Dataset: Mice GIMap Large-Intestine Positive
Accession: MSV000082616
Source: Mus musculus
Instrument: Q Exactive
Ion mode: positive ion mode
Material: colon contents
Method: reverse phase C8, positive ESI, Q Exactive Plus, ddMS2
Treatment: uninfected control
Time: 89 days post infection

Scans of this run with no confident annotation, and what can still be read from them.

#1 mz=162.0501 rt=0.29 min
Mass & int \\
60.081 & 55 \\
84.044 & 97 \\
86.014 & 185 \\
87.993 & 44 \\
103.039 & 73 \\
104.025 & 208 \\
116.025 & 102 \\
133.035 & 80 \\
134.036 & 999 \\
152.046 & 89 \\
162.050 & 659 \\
Low-mass fragments fit 84.044 C4H6NO+. No formula scored well. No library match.

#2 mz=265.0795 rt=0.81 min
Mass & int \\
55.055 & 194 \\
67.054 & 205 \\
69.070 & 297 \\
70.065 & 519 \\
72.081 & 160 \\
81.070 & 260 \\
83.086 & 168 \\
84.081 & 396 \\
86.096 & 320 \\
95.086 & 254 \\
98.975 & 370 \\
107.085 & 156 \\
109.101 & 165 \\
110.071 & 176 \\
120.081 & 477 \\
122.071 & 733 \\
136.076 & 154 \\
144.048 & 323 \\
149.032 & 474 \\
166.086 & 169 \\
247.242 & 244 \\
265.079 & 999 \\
Best ion formula, uncertain: C10H14N2NaO5+. Another ion of the same compound would help confirm this.
Fragment ions: 265.079: C10H14N2NaO5+ precursor | 166.086: C9H12NO2+ | 149.032: C5H6N2NaO2+ | 136.076: C8H10NO+ | 120.081: C8H10N+ | 109.101: C8H13+ | 107.085: C8H11+ | 95.086: C7H11+ | 86.096: C5H12N+ | 84.081: C5H10N+ | 83.086: C6H11+ | 81.070: C6H9+ | 72.081: C4H10N+ | 70.065: C4H8N+ | 69.070: C5H9+ | 67.054: C5H7+ | 55.055: C4H7+

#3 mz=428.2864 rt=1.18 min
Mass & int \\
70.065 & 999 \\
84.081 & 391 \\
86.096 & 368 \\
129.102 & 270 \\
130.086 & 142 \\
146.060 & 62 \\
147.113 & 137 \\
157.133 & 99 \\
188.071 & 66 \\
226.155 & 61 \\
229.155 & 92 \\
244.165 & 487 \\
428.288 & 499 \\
C20H38N5O5+; most likely C20H37N5O5 as [M+H]+. No structure assigned. This scan alone may not settle the call.
Fragment ions: 428.288: C20H38N5O5+ precursor | 244.165: C11H22N3O3+ | 229.155: C11H21N2O3+ | 226.155: C11H20N3O2+ | 188.071: C11H10NO2+ | 157.133: C8H17N2O+ | 147.113: C6H15N2O2+ | 146.060: C9H8NO+ | 130.086: C6H12NO2+ | 129.102: C6H13N2O+ | 86.096: C5H12N+ | 84.081: C5H10N+ | 70.065: C4H8N+

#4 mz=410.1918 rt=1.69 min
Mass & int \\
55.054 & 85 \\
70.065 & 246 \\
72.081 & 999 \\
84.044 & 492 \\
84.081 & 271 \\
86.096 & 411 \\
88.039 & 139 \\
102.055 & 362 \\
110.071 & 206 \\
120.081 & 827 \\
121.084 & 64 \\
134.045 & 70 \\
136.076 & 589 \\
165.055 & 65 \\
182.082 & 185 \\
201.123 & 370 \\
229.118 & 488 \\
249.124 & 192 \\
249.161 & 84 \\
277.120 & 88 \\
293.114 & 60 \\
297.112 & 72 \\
Tentatively Val-Glu-Tyr, CC(C)C(N)C(=O)NC(CCC(=O)O)C(=O)NC(Cc1ccc(O)cc1)C(=O)O or a related isomer (C19H27N3O7, [M+H]+). Likely class: Polypeptides.
Fragment ions: 297.112: C18H17O4+ | 249.161: C14H21N2O2+ | 249.124: C13H17N2O3+ | 229.118: C10H17N2O4+ | 201.123: C9H17N2O3+ | 182.082: C9H12NO3+ | 165.055: C9H9O3+ | 136.076: C8H10NO+ | 134.045: C4H8NO4+ | 120.081: C8H10N+ | 110.071: C5H8N3+ | 102.055: C4H8NO2+ | 88.039: C3H6NO2+ | 86.096: C5H12N+ | 84.081: C5H10N+ | 84.044: C4H6NO+ | 72.081: C4H10N+ | 70.065: C4H8N+ | 55.054: C4H7+
Chance of each structure for C19H27N3O7 [M+H]+: Val-Glu-Tyr, CC(C)C(N)C(=O)NC(CCC(=O)O)C(=O)NC(Cc1ccc(O)cc1)C(=O)O, p=0.29 | Glu-Val-Tyr, CC(C)C(NC(=O)C(N)CCC(=O)O)C(=O)NC(Cc1ccc(O)cc1)C(=O)O, p=0.08 | not listed, p=0.63

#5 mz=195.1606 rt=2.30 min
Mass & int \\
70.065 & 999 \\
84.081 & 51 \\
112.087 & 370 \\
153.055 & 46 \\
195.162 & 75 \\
Best ion formula, uncertain: C10H19N4+.
Fragment ions: 195.162: C10H19N4+ precursor | 112.087: C5H10N3+ | 84.081: C5H10N+ | 70.065: C4H8N+

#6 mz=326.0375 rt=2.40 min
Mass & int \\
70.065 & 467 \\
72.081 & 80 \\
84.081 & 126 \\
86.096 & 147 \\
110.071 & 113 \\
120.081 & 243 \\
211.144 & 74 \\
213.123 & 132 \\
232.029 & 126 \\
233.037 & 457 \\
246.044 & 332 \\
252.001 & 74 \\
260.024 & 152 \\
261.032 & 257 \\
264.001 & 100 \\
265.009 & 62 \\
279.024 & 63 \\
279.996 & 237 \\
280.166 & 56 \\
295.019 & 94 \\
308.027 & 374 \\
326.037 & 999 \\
Tentatively Urothion, CSc1c(C(O)CO)sc2nc3nc(N)[nH]c(=O)c3nc12 (C11H11N5O3S2, [M+H]+).
Fragment ions: 326.037: C11H12N5O3S2+ precursor | 308.027: C11H10N5O2S2+ | 295.019: C10H9N5O2S2+• | 279.996: C9H6N5O2S2+ | 279.024: C10H9N5OS2+• | 265.009: C9H7N5OS2+• | 264.001: C9H6N5OS2+ | 261.032: C10H7N5O2S+• | 260.024: C10H6N5O2S+ | 252.001: C8H6N5OS2+ | 246.044: C10H8N5OS+ | 233.037: C9H7N5OS+• | 232.029: C9H6N5OS+ | 120.081: C8H10N+ | 110.071: C5H8N3+ | 70.065: C4H8N+
Chance of each structure for C11H11N5O3S2 [M+H]+: Urothion, CSc1c(C(O)CO)sc2nc3nc(N)[nH]c(=O)c3nc12, p=0.68 | not listed, p=0.32

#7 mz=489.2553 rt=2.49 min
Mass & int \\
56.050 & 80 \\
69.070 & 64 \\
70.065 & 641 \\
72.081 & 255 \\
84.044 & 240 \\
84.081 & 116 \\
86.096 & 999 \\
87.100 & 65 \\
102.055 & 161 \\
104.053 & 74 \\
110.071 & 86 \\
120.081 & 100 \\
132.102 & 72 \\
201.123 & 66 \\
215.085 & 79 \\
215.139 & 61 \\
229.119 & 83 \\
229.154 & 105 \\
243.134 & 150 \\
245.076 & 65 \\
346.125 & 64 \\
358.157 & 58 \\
C21H37N4O9+; most likely C21H36N4O9 as [M+H]+. No structure assigned. Likely class: Polypeptides.
Fragment ions: 346.125: C13H20N3O8+ | 245.076: C9H13N2O6+ | 243.134: C11H19N2O4+ | 229.154: C11H21N2O3+ | 229.119: C10H17N2O4+ | 215.139: C10H19N2O3+ | 215.085: C17H11+ | 201.123: C9H17N2O3+ | 132.102: C6H14NO2+ | 120.081: C8H10N+ | 110.071: C5H8N3+ | 102.055: C4H8NO2+ | 86.096: C5H12N+ | 84.081: C5H10N+ | 84.044: C4H6NO+ | 72.081: C4H10N+ | 70.065: C4H8N+ | 69.070: C5H9+ | 56.050: C3H6N+

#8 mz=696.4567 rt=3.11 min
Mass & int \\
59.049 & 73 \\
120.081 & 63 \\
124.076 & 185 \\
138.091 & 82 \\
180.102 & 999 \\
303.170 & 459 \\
Low-mass fragments fit 138.091 C8H12NO+, 124.076 C7H10NO+, 120.081 C8H10N+, 59.049 C3H7O+. Formula candidates: C36H68NNaO8P+ 0.32. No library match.

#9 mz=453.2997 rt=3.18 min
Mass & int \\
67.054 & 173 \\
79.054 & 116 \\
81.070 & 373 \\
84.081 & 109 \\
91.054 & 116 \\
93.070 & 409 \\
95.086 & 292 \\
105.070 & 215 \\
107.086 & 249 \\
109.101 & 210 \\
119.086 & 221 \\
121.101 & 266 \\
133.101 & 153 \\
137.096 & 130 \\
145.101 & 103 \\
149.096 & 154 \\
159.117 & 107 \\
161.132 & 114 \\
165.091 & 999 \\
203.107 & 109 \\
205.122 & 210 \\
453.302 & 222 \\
Low-mass fragments fit 161.132 C12H17+, 159.117 C12H15+, 149.096 C10H13O+, 145.101 C11H13+, 137.096 C9H13O+, 133.101 C10H13+, 121.101 C9H13+, 119.086 C9H11+, 109.101 C8H13+, 107.086 C8H11+, 105.070 C8H9+, 95.086 C7H11+, 93.070 C7H9+, 91.054 C7H7+, 84.081 C5H10N+, 81.070 C6H9+, 79.054 C6H7+, 67.054 C5H7+. No formula scored well. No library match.

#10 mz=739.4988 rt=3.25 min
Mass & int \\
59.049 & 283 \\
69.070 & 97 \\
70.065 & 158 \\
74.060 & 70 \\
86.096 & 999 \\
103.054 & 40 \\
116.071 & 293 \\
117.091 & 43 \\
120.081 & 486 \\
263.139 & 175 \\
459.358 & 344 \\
C42H67N4O7+; most likely C42H66N4O7 as [M+H]+. No structure assigned. Likely class: Carboxylic acids and derivatives.
Fragment ions: 459.358: C28H47N2O3+ | 263.139: C14H19N2O3+ | 120.081: C8H10N+ | 117.091: C6H13O2+ | 116.071: C5H10NO2+ | 103.054: C8H7+ | 86.096: C5H12N+ | 74.060: C3H8NO+ | 70.065: C4H8N+ | 69.070: C5H9+ | 59.049: C3H7O+
Chance of each structure for C42H66N4O7 [M+H]+: CCCCCC=CCC=CCCCCCCCC(=O)NC(C(=O)NC(C(=O)NC(Cc1ccccc1)C(=O)N1CCCC1C(=O)O)C(C)CC)C(C)O (in silico), p=0.18 | not listed, p=0.82

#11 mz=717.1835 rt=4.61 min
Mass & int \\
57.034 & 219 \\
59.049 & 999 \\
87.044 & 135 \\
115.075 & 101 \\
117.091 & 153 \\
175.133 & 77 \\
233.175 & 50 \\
Low-mass fragments fit 117.091 C6H13O2+, 115.075 C6H11O2+, 87.044 C4H7O2+, 59.049 C3H7O+, 57.034 C3H5O+. No formula scored well. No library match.

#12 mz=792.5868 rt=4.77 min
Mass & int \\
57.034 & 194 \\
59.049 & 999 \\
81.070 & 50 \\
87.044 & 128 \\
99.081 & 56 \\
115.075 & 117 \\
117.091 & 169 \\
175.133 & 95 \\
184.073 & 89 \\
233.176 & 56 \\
Best ion formula, uncertain: C46H83NO7P+. Likely class: Glycerophospholipids. This scan alone may not settle the call.
Fragment ions: 233.176: C12H25O4+ | 184.073: C5H15NO4P+ | 175.133: C9H19O3+ | 117.091: C6H13O2+ | 115.075: C6H11O2+ | 99.081: C6H11O+ | 87.044: C4H7O2+ | 81.070: C6H9+ | 59.049: C3H7O+ | 57.034: C3H5O+

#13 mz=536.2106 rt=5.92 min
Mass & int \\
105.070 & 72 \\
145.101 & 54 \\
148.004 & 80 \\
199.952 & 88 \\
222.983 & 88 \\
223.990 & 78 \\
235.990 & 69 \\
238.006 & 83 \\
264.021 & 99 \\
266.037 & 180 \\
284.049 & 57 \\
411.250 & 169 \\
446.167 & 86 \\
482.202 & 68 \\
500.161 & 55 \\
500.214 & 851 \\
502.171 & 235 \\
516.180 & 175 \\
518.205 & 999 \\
Low-mass fragments fit 145.101 C11H13+, 105.070 C8H9+. No formula scored well. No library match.
